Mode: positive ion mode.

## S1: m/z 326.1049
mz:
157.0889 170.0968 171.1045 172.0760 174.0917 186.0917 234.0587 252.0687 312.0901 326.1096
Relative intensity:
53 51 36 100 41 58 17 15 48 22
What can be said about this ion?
Peaks explained: 234.0587 C12H12NO2S+, 186.0917 C12H12NO+, 172.0760 C11H10NO+. C15H20NO5S+; most likely C15H19NO5S as [M+H]+. No structure assigned. RT = 13.8 min.
Possible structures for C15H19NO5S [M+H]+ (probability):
CN(C)c1cccc2c(S(=O)(=O)OCC(O)CO)cccc12 (in silico) (13%)
something else (87%)

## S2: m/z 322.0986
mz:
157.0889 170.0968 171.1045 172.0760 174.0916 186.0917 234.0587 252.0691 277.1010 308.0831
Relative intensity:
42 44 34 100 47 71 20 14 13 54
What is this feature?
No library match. Formula: undetermined. RT = 13.8 min

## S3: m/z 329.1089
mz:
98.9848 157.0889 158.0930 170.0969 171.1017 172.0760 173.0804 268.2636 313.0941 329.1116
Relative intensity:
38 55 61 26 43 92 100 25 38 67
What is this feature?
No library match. Formula: undetermined. By mass alone: 158.0930 C6H12N3O2+. RT = 13.8 min

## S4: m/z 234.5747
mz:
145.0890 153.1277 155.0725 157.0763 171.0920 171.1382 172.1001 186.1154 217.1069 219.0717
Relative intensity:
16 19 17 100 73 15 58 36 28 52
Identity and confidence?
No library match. Formula: undetermined. RT = 13.8 min

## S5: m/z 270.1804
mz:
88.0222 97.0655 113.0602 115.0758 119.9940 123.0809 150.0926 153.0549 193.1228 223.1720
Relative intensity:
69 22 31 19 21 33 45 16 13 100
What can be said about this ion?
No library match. Formula: undetermined. By mass alone: 123.0809 C8H11O+, 115.0758 C6H11O2+, 113.0602 C6H9O2+, 97.0655 C6H9O+. RT = 13.8 min

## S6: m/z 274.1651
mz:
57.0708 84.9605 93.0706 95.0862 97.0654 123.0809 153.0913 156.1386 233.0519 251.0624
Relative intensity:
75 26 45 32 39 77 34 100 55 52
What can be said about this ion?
Assigned ions: 156.1386 C9H18NO+, 123.0809 C8H11O+, 93.0706 C7H9+, 57.0708 C4H9+. Best ion formula, uncertain: C13H24NO5+. RT = 13.8 min

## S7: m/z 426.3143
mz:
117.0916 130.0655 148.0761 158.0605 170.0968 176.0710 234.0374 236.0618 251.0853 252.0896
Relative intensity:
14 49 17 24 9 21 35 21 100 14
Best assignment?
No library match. Formula: undetermined. By mass alone: 130.0655 C9H8N+, 117.0916 C6H13O2+. RT = 13.8 min

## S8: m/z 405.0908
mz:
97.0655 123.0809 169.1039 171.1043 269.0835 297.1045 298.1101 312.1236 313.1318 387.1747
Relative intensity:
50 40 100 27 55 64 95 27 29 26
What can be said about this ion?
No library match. Formula: undetermined. By mass alone: 123.0809 C8H11O+, 97.0655 C6H9O+. RT = 13.8 min

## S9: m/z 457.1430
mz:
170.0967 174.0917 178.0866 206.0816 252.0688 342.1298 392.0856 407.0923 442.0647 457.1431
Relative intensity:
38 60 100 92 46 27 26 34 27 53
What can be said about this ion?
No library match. Formula: undetermined. RT = 13.8 min

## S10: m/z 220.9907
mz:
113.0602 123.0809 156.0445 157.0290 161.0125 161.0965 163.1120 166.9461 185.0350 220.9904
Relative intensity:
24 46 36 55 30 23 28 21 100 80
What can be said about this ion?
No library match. Formula: undetermined. RT = 13.8 min

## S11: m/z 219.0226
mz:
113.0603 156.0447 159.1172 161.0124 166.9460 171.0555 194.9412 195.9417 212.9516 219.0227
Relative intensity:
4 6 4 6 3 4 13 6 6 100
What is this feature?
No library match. Formula: undetermined. RT = 13.8 min

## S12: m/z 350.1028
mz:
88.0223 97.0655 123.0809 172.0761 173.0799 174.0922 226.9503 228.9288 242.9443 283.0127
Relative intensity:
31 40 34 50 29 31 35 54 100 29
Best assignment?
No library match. Formula: undetermined. By mass alone: 123.0809 C8H11O+, 97.0655 C6H9O+. RT = 13.8 min

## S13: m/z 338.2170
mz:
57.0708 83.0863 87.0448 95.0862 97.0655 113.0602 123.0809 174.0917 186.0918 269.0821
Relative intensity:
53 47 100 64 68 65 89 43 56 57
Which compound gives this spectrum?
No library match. Ranked ion formulas (unconfirmed): C15H32NO7+, score 0.48. By mass alone: 123.0809 C8H11O+, 113.0602 C6H9O2+, 97.0655 C6H9O+, 95.0862 C7H11+, 87.0448 C4H7O2+. RT = 13.8 min

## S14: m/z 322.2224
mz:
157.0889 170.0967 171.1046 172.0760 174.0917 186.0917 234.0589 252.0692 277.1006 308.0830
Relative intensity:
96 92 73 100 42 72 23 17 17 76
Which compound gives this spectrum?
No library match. Ranked ion formulas (unconfirmed): C15H32NO6+, score 0.49. RT = 13.8 min

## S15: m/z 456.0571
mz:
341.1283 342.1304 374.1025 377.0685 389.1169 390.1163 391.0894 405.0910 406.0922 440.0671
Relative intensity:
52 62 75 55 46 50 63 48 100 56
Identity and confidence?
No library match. Formula: undetermined. RT = 13.8 min

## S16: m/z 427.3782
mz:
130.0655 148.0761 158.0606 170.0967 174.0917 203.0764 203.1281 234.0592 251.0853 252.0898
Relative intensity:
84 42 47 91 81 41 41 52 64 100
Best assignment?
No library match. Formula: undetermined. By mass alone: 130.0655 C9H8N+. RT = 13.8 min

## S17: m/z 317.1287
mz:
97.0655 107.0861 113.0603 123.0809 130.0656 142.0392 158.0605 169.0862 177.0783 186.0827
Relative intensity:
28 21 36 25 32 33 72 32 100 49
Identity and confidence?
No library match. Ranked ion formulas (unconfirmed): C12H21N4O4S+, score 0.14. By mass alone: 130.0656 C9H8N+, 123.0809 C8H11O+, 113.0603 C6H9O2+, 107.0861 C8H11+, 97.0655 C6H9O+. RT = 13.8 min

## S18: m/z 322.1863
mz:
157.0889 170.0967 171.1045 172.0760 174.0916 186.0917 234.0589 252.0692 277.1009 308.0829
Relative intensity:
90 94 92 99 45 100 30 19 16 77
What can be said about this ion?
Best ion formula, uncertain: C14H28NO7+. RT = 13.9 min

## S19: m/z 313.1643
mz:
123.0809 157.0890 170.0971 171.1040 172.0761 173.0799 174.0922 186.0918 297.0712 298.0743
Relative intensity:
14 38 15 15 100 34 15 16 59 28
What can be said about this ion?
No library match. Formula: undetermined. By mass alone: 123.0809 C8H11O+. RT = 13.9 min

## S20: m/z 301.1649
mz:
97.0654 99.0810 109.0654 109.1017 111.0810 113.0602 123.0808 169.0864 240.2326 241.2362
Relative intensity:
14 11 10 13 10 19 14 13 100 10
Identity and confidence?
Best ion formula, uncertain: C15H25O6+. The call may need more than this one scan. RT = 13.9 min

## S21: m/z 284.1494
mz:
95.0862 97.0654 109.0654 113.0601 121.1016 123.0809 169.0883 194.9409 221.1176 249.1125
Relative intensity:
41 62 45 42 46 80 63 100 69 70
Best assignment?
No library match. Formula: undetermined. Neutral losses: H2O + NH3 to 249.1125. By mass alone: 123.0809 C8H11O+, 121.1016 C9H13+, 113.0601 C6H9O2+, 109.0654 C7H9O+, 97.0654 C6H9O+. RT = 13.9 min

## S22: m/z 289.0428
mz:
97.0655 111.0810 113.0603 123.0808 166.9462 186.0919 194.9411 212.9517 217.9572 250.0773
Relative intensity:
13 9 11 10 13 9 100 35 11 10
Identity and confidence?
Reads as inorganic or metal-containing ion. RT = 13.9 min

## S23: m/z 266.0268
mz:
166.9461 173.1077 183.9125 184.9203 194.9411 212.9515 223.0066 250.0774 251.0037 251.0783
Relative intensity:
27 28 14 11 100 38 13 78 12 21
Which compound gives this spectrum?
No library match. Formula: undetermined. RT = 13.9 min

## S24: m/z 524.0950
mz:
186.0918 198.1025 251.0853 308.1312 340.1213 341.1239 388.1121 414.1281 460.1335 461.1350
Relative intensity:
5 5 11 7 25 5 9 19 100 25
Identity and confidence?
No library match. Formula: undetermined. RT = 13.9 min

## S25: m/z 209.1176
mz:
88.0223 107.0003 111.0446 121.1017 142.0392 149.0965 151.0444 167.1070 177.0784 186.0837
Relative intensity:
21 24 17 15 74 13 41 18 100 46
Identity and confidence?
Fragments: 167.1070 C10H15O2+, 149.0965 C10H13O+, 121.1017 C9H13+, 111.0446 C6H7O2+. Best ion formula, uncertain: C12H17O3+. Much of the strong signal is not assigned to this ion. RT = 13.9 min

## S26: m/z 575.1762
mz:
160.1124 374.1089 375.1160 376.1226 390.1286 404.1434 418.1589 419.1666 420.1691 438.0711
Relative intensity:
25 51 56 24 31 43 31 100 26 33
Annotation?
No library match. Formula: undetermined. By mass alone: 160.1124 C11H14N+. RT = 13.9 min

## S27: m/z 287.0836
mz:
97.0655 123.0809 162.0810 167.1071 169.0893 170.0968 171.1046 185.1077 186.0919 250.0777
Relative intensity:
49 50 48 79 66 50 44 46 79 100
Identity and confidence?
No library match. Formula: undetermined. By mass alone: 123.0809 C8H11O+, 97.0655 C6H9O+. RT = 13.9 min

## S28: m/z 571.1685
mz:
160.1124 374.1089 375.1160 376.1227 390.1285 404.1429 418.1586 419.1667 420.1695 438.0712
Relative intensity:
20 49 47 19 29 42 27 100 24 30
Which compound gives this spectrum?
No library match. Formula: undetermined. By mass alone: 160.1124 C11H14N+. RT = 13.9 min

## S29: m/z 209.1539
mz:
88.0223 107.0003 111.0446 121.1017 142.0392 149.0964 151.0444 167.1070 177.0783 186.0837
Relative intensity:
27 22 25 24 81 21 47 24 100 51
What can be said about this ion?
Peaks explained: 167.1070 C10H15O2+, 121.1017 C9H13+, 111.0446 C6H7O2+. Best ion formula, uncertain: C13H21O2+. Much of the strong signal is not assigned to this ion. RT = 13.9 min

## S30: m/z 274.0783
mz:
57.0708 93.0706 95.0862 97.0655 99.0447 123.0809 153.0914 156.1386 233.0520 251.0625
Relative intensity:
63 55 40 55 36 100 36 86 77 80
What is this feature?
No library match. Formula: undetermined. By mass alone: 123.0809 C8H11O+, 57.0708 C4H9+. RT = 13.9 min

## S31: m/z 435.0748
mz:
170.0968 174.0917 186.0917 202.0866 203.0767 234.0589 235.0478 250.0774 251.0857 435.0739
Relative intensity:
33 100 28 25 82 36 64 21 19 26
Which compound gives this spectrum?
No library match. Formula: undetermined. RT = 13.9 min

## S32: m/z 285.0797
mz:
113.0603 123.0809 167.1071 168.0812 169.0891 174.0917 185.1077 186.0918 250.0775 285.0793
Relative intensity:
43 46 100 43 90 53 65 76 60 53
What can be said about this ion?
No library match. Formula: undetermined. By mass alone: 123.0809 C8H11O+, 113.0603 C6H9O2+. RT = 13.9 min

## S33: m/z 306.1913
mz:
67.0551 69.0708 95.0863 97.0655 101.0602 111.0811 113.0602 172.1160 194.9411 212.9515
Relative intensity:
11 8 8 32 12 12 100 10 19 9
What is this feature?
Assigned ions: 113.0602 C6H9O2+, 111.0811 C7H11O+, 97.0655 C6H9O+. C14H28NO6+; most likely C14H24O6 as [M+NH4]+. No structure assigned. RT = 13.9 min

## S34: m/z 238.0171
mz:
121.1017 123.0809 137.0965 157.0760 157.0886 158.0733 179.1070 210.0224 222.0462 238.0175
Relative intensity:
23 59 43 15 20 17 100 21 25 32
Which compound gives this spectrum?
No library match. Formula: undetermined. Neutral losses: CO to 210.0224. RT = 13.9 min

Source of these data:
Source given for the study: environmental samples
Sample: material: fracking fluid; method: amino acid targeted analysis
Dataset: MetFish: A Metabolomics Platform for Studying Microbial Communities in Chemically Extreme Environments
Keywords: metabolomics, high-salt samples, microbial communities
